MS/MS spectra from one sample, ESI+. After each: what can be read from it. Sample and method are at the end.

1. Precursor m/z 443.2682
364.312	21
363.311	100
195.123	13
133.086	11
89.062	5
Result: Neutral losses: SO3 to 363.311. Small ions: 133.086 C6H13O3+. Ranked ion formulas (unconfirmed): C20H45O6P2+ 0.22. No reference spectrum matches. It comes off at 372 s.

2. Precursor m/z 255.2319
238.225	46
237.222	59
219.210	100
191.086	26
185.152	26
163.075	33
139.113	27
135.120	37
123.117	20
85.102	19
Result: Ion formula C16H31O2+; adduct and structure open. It comes off at 359 s.

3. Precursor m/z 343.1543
341.267	50
341.231	5
341.188	3
323.257	5
279.225	5
164.080	21
163.075	100	C10H11O2+
105.034	19	C7H5O+
Result: Likely Di(propylene glycol) dibenzoate, CC(COCC(C)OC(=O)c1ccccc1)OC(=O)c1ccccc1 or a close isomer (C20H22O5, [M+H]+). It comes off at 391 s.
Candidates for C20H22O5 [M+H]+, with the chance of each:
  Di(propylene glycol) dibenzoate, CC(COCC(C)OC(=O)c1ccccc1)OC(=O)c1ccccc1 0.43
  2-(2-benzoyloxypropoxy)propyl benzoate, CC(COC(=O)c1ccccc1)OCC(C)OC(=O)c1ccccc1 0.06
  other 0.51

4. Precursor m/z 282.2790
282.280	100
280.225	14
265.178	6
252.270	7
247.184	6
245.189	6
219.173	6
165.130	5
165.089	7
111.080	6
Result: Tentative composition C18H36NO+. It comes off at 343 s.

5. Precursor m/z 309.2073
309.204	23	C18H29O4+ precursor
307.227	13
307.198	9
293.211	33
292.201	11
291.196	71	C18H27O3+ loss of H2O
194.129	15
193.123	100	C12H17O2+
165.092	11	C10H13O2+
163.112	8	C11H15O+
Result: Ion C18H29O4+, likely [M+H]+ of C18H28O4; structure open. This scan alone may not settle the call. It comes off at 361 s.

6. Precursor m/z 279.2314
279.232	100	C18H31O2+ precursor
261.223	5
243.213	5
209.153	8
149.132	5	C11H17+
137.133	11	C10H17+
123.117	6	C9H15+
109.101	8	C8H13+
95.086	23	C7H11+
81.070	8	C6H9+
Result: Ion formula C18H31O2+; adduct and structure open. Class: Fatty Acyls. It comes off at 369 s.

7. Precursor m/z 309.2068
293.214	10
292.201	11
291.196	100	C18H27O3+ loss of H2O
205.163	6
193.123	29	C12H17O2+
177.126	8
166.095	6
165.090	30	C10H13O2+
151.110	7
101.059	8	C5H9O2+
Result: Ion C18H29O4+, likely [M+H]+ of C18H28O4; structure open. This scan alone may not settle the call. It comes off at 363 s.

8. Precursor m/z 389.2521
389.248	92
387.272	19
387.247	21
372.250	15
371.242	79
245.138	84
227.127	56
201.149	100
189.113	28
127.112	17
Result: Neutral losses: H2O to 371.242. Small ions: 127.112 C8H15O+. No confident formula. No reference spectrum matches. It comes off at 341 s.

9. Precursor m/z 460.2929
381.343	3
380.336	15
377.325	7
364.313	21
363.309	100	C20H43O5+ loss of H3NO3S
195.122	10	C8H19O5+
133.086	9	C6H13O3+
89.063	3
Result: Tentatively CCCCCCCCCCCCOCCOCCOCCOCCOS(=O)(=O)O or a related isomer (C20H42O8S, [M+NH4]+). Class: Organic sulfuric acids and derivatives. It comes off at 371 s.
Candidates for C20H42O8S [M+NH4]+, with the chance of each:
  CCCCCCCCCCCCOCCOCCOCCOCCOS(=O)(=O)O 0.64
  other 0.36

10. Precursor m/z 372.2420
372.245	25	C16H38NO6S+ precursor
370.325	16
355.215	23	C16H35O6S+ loss of NH3
282.281	13
276.260	16
275.257	100	C16H35O3+ loss of H3NO3S
268.268	21
205.034	17
187.028	24
107.071	63	C4H11O3+
Result: Tentative composition C16H38NO6S+. This scan alone may not settle the call. It comes off at 364 s.
Candidates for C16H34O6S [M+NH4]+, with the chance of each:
  2-(2-dodecoxyethoxy)ethyl hydrogen sulfate, CCCCCCCCCCCCOCCOCCOS(=O)(=O)O 0.33
  other 0.67

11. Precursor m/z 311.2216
311.224	7	C18H31O4+ precursor
294.216	20
293.211	100	C18H29O3+ loss of H2O
275.201	7	C18H27O2+ loss of 2 H2O
211.134	7
189.112	6	C9H17O4+
113.134	8
107.085	8	C8H11+
99.078	5
85.102	8	C6H13+
Result: Ion C18H31O4+, likely [M+H]+ of C18H30O4; structure open. It comes off at 354 s.
Candidates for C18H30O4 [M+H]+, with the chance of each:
  Plymuthipyranone B, CCCCCCCCCC1CC(=O)C(=C(O)CCC)C(=O)O1 0.15
  3-(1-hydroxyoctylidene)-6-pentyloxane-2,4-dione, CCCCCCCC(O)=C1C(=O)CC(CCCCC)OC1=O 0.07
  other 0.78

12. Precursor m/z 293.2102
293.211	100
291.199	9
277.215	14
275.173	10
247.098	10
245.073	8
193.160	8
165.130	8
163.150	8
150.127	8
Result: Tentative composition C18H29O3+. It comes off at 344 s.

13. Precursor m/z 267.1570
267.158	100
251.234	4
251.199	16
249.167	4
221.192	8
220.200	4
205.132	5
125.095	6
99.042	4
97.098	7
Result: Ion formula C13H24NaO4+; adduct and structure open. This ion alone may not settle the call. It comes off at 359 s.

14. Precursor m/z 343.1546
341.350	4
341.270	5
296.290	4
164.079	10
163.075	100	C10H11O2+
105.034	29	C7H5O+
Result: Likely Di(propylene glycol) dibenzoate, CC(COCC(C)OC(=O)c1ccccc1)OC(=O)c1ccccc1 or a close isomer (C20H22O5, [M+H]+). This scan alone may not settle the call. It comes off at 370 s.
Candidates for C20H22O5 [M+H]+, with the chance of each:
  Di(propylene glycol) dibenzoate, CC(COCC(C)OC(=O)c1ccccc1)OC(=O)c1ccccc1 0.36
  2-(2-benzoyloxypropoxy)propyl benzoate, CC(COC(=O)c1ccccc1)OCC(C)OC(=O)c1ccccc1 0.14
  2-(1-benzoyloxypropan-2-yloxy)propyl benzoate, CC(COC(=O)c1ccccc1)OC(C)COC(=O)c1ccccc1 0.08
  3-(3-benzoyloxypropoxy)propyl benzoate, O=C(OCCCOCCCOC(=O)c1ccccc1)c1ccccc1 0.06
  other 0.36

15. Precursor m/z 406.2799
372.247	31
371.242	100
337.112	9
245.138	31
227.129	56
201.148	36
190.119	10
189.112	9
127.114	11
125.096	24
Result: Tentative composition C20H40NO7+. This ion alone may not settle the call. It comes off at 345 s.

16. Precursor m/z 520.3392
520.340	58	C26H51NO7P+ precursor
503.331	3
199.168	3
185.075	5
184.073	100	C5H15NO4P+
149.058	6
Result: Ion C26H51NO7P+, likely [M+H]+ of C26H50NO7P; structure open. Class: Glycerophospholipids. It comes off at 349 s.

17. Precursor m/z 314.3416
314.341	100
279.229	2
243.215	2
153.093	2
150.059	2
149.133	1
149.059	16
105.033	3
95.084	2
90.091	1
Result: Tentative composition C20H44NO+. This spectrum alone may not be enough to confirm it. It comes off at 375 s.

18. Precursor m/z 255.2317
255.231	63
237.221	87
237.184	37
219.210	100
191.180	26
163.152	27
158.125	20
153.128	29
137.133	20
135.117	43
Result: Ion formula C16H31O2+; adduct and structure open. Some main peaks are unassigned, so the spectrum may be mixed. It comes off at 361 s.

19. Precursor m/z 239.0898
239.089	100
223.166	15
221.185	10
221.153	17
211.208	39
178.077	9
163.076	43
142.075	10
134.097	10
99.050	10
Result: No confident formula. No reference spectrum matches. It comes off at 309 s.

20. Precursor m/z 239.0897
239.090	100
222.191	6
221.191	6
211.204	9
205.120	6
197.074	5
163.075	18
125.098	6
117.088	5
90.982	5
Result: No confident formula. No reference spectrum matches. It comes off at 311 s.

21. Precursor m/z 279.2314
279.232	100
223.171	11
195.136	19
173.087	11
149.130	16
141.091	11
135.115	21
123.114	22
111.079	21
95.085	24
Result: Tentative composition C18H31O2+. It comes off at 366 s.

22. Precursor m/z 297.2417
297.240	18	C18H33O3+ precursor
280.236	22
279.233	100	C18H31O2+ loss of H2O
277.214	10
169.122	37	C10H17O2+
161.130	6
159.114	6
137.132	9	C10H17+
109.101	6	C8H13+
95.085	7	C7H11+
Result: Ion formula C18H33O3+; adduct and structure open. This scan alone may not settle the call. It comes off at 395 s.

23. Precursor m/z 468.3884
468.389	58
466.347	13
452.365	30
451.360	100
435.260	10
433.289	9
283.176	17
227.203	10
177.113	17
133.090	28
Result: Ion formula C24H54NO7+; adduct and structure open. This scan alone may not settle the call. It comes off at 395 s.

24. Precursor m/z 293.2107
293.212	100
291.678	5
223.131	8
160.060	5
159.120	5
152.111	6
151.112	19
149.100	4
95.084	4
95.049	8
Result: Ion formula C18H29O3+; adduct and structure open. It comes off at 352 s.

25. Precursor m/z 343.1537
164.079	12
163.075	100	C10H11O2+
105.034	19	C7H5O+
Result: Tentatively Di(propylene glycol) dibenzoate, CC(COCC(C)OC(=O)c1ccccc1)OC(=O)c1ccccc1 (C20H22O5, [M+H]+). Class: Benzene and substituted derivatives. It comes off at 369 s.
Candidates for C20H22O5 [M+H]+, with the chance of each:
  Di(propylene glycol) dibenzoate, CC(COCC(C)OC(=O)c1ccccc1)OC(=O)c1ccccc1 0.61
  2-(2-benzoyloxypropoxy)propyl benzoate, CC(COC(=O)c1ccccc1)OCC(C)OC(=O)c1ccccc1 0.11
  3-(3-benzoyloxypropoxy)propyl benzoate, O=C(OCCCOCCCOC(=O)c1ccccc1)c1ccccc1 0.10
  2-(1-benzoyloxypropan-2-yloxy)propyl benzoate, CC(COC(=O)c1ccccc1)OC(C)COC(=O)c1ccccc1 0.09
  other 0.09

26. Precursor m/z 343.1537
164.079	10
163.075	100	C10H11O2+
105.034	19	C7H5O+
Result: Tentatively Di(propylene glycol) dibenzoate, CC(COCC(C)OC(=O)c1ccccc1)OC(=O)c1ccccc1 (C20H22O5, [M+H]+). Class: Benzene and substituted derivatives. It comes off at 378 s.
Candidates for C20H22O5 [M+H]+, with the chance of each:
  Di(propylene glycol) dibenzoate, CC(COCC(C)OC(=O)c1ccccc1)OC(=O)c1ccccc1 0.61
  2-(2-benzoyloxypropoxy)propyl benzoate, CC(COC(=O)c1ccccc1)OCC(C)OC(=O)c1ccccc1 0.11
  3-(3-benzoyloxypropoxy)propyl benzoate, O=C(OCCCOCCCOC(=O)c1ccccc1)c1ccccc1 0.10
  2-(1-benzoyloxypropan-2-yloxy)propyl benzoate, CC(COC(=O)c1ccccc1)OC(C)COC(=O)c1ccccc1 0.09
  other 0.09

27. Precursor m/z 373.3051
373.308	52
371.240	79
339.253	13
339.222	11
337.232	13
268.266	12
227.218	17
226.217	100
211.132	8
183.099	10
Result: Tentative composition C20H41N2O4+. This scan alone may not settle the call. It comes off at 316 s.

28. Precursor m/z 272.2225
272.223	45	C15H30NO3+ precursor
255.232	6
237.224	4
183.171	5
109.102	3
95.086	3
91.059	4
90.055	100	C3H8NO2+
Result: Ion C15H30NO3+, likely [M+H]+ of C15H29NO3; structure open. This scan alone may not settle the call. It comes off at 357 s.

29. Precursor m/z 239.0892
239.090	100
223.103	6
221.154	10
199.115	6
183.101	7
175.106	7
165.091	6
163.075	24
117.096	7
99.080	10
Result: No confident formula. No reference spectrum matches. It comes off at 299 s.

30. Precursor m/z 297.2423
297.243	19	C18H33O3+ precursor
280.238	24
279.232	100	C18H31O2+ loss of H2O
251.237	16	C17H31O+ loss of CH2O2
183.136	37
169.123	29	C10H17O2+
127.111	14	C8H15O+
123.118	22
109.104	19
95.085	15	C7H11+
Result: Ion formula C18H33O3+; adduct and structure open. This scan alone may not settle the call. It comes off at 396 s.

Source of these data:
Organism listed for the study: Homo sapiens
Mass spectrometer: maXis
Preparation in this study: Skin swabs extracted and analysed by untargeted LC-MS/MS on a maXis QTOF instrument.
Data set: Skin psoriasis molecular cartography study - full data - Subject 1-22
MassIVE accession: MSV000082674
